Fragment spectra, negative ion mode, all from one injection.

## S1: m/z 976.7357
78.9586=25 <O3P->
220.0862=51
220.1109=65 <C16H14N->
255.2371=60
279.2325=100
300.9740=21 <C10H6O9P->
301.0044=26
484.5439=24
591.6630=19
-> Ion C57H103NO9P-, likely [M-H]- of C57H104NO9P; structure open. A better scan would help confirm this. Estimated probability 0.74. Eluted at 7.9 min. CE 40.
Candidates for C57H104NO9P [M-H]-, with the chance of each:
  19% CCCCCC=CCC=CCCCCCCCC(=O)NCCOP(=O)(O)OCC(COC(=O)CCCCCCCCCCCCCCC)OC(=O)CCCCCCCC=CCC=CCCCCC
  14% CCCCCC=CCC=CCCCCCCCC(=O)NCCOP(=O)(O)OCC(COC(=O)CCCCCCCC=CCC=CCCCCC)OC(=O)CCCCCCCCCCCCCCC
  5% CCCCCC=CCC=CCCCCCCCC(=O)OCC(COP(=O)(O)OCCNC(=O)CCCCCCCCCCCCCCC)OC(=O)CCCCCCCC=CCC=CCCCCC
  62% something else

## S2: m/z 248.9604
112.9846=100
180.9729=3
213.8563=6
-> Probably not a sample metabolite as such: salt cluster ion, C4O4F6Na-. Estimated probability 0.97. Eluted at 7.9 min. CE 40.

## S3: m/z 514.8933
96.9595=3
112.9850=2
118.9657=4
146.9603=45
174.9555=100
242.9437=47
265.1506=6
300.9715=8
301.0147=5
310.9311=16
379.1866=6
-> Likely inorganic or metal-containing ion. A better scan would help confirm this. Estimated probability 0.78. Eluted at 7.9 min. CE 40.

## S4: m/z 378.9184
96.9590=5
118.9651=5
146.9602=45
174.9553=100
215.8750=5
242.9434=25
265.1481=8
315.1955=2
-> Likely inorganic or metal-containing ion. Estimated probability 0.80. Eluted at 7.9 min. CE 40.

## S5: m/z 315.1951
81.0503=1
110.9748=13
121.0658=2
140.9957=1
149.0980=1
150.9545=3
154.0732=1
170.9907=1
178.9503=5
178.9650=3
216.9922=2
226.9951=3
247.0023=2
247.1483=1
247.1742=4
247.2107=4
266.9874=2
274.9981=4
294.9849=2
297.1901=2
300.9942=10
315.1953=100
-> Tentative composition C20H27O3-. A better scan would help confirm this. Eluted at 7.9 min. CE 40.

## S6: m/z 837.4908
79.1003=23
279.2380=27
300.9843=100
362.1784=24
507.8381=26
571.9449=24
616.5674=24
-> Tentative composition C43H75NaO12P-. This ion alone may not settle the call. Some main peaks are unassigned, so the spectrum may be mixed. Eluted at 8.0 min. CE 40.

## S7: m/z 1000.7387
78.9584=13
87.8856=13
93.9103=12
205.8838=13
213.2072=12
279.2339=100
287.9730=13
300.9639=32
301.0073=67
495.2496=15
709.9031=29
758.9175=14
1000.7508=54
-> Tentative composition C59H103NO9P-. Eluted at 8.0 min. CE 40.

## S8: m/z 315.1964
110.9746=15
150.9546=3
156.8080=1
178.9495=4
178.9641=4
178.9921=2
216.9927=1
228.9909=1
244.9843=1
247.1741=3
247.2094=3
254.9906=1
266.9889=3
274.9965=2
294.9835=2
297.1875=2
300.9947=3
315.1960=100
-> Tentative composition C20H27O3-. A better scan would help confirm this. Eluted at 8.0 min. CE 40.

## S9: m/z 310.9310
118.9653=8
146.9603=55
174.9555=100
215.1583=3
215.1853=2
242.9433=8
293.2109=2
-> Likely inorganic or metal-containing ion. Estimated probability 0.80. Eluted at 8.0 min. CE 40.

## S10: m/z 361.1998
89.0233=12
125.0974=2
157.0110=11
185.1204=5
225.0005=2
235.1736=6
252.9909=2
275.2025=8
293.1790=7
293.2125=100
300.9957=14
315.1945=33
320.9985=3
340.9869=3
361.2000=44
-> The ion is C19H30NaO5-. This ion alone may not settle the call. Eluted at 8.0 min. CE 40.

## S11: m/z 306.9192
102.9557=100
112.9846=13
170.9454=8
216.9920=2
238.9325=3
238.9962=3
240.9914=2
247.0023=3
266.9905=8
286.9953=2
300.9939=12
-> Likely inorganic or metal-containing ion. Estimated probability 0.80. Eluted at 8.0 min. CE 40.

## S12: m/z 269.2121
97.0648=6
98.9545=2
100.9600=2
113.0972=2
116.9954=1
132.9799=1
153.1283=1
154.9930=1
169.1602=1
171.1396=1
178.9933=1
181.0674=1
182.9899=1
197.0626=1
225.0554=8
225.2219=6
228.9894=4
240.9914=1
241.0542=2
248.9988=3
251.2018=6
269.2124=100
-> Mass differences fit CO2 to 225.2219. No formula scored well. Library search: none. Eluted at 8.0 min. CE 40.

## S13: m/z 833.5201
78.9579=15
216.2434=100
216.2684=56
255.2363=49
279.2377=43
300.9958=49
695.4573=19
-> Tentative composition C43H78O13P-. Some main peaks are unassigned, so the spectrum may be mixed. Eluted at 8.0 min. CE 40.

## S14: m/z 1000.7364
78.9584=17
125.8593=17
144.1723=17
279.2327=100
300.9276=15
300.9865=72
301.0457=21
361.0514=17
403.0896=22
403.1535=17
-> Tentative composition C59H103NO9P-. Eluted at 8.0 min. CE 40.

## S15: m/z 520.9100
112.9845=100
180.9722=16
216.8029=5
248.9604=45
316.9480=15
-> Likely inorganic or metal-containing ion. Estimated probability 0.80. Eluted at 8.0 min. CE 40.

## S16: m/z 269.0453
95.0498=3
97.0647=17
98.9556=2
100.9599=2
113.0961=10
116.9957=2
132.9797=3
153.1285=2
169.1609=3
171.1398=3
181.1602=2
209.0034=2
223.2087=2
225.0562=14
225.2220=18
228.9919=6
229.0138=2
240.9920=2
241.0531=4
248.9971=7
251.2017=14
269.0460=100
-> Tentative composition C15H9O5-. The spectrum may be mixed. Eluted at 8.0 min. CE 40.

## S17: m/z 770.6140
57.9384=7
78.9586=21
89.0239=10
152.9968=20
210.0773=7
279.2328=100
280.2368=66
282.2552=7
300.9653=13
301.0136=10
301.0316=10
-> Tentative composition C44H84NO9-. A better scan would help confirm this. The spectrum may be mixed. Eluted at 8.0 min. CE 40.

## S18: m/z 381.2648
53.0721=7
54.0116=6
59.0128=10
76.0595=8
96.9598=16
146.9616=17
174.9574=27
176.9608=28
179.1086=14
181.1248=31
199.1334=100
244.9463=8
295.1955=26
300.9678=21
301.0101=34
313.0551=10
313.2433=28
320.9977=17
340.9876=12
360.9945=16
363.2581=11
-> The ion is C22H37O5-. Eluted at 8.0 min. CE 40.

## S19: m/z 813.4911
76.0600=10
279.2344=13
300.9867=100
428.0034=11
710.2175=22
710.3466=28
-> Tentative composition C43H74O12P-. This ion alone may not settle the call. Eluted at 8.0 min. CE 40.

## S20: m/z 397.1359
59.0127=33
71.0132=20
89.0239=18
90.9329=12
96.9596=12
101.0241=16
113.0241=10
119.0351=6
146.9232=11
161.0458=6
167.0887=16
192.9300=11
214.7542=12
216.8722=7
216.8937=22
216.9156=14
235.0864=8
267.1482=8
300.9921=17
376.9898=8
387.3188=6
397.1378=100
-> No formula scored well. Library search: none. The spectrum may be mixed. Eluted at 8.0 min. CE 40.

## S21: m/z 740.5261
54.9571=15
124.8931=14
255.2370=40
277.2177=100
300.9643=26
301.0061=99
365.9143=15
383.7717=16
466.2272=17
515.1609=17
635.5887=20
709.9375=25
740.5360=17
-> The ion is C41H75NO8P-. A better scan would help confirm this. The spectrum may be mixed. Eluted at 8.0 min. CE 40.

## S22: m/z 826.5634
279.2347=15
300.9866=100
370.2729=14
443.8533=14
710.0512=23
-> Tentative composition C45H81NO10P-. A better scan would help confirm this. Eluted at 8.0 min. CE 40.

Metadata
Sample origin: Triticum aestivum
Instrument: Thermo Q Exactive HF-X Orbitrap
Method: negative polarity, C18
Extract: 80% methanol
Strain: Zhoumai 22
Material: grain
This injection: chromatography: Reversed phase; Thermo Hypersil GOLD C18 (100 x 2.1mm, 1.9um); cultivar: ZM22
Data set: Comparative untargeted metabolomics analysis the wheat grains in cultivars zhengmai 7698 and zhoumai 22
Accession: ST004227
